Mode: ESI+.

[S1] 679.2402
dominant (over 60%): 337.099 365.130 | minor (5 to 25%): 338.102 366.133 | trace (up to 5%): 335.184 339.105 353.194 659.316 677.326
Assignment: Formula candidates: C36H39O13+ (score 0.14, explains 92%); C29H43O18+ (score 0.08, explains 92%). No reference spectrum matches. It comes off at 6.6 min.

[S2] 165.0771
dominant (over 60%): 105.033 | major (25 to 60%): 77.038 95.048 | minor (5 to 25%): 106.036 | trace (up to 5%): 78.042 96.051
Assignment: Formula candidates: C7H9N4O+ (score 0.85, explains 72%). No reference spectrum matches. It comes off at 6.8 min.

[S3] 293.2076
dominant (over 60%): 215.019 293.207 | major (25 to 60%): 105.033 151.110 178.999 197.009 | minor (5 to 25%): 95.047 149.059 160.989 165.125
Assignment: Formula: undetermined. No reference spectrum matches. It comes off at 6.3 min.

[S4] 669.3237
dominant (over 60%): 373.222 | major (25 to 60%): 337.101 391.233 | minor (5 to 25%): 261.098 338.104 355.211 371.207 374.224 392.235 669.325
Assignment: Formula candidates: C37H50O9P+ (score 0.10, explains 100%). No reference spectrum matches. It comes off at 6.2 min.

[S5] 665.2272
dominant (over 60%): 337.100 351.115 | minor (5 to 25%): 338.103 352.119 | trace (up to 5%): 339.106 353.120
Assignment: Formula candidates: C28H41O18+ (score 0.26, explains 96%); C35H37O13+ (score 0.12, explains 96%). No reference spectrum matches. It comes off at 6.4 min.

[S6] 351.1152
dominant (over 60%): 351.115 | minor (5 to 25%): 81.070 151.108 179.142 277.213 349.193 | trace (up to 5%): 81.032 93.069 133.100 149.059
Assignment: Formula: undetermined. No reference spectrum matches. It comes off at 6.3 min.

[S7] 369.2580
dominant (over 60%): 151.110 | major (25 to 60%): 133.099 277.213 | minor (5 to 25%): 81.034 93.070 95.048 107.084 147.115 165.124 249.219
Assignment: Formula: undetermined. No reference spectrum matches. It comes off at 6.4 min.

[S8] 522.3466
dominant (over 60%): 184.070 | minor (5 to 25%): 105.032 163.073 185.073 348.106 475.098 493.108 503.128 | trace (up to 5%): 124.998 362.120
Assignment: Tentative composition C26H51NO7P+. What was isolated is the M+2 isotope of that ion. It comes off at 6.6 min.

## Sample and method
Species: Homo sapiens
MS platform: maXis
Preparation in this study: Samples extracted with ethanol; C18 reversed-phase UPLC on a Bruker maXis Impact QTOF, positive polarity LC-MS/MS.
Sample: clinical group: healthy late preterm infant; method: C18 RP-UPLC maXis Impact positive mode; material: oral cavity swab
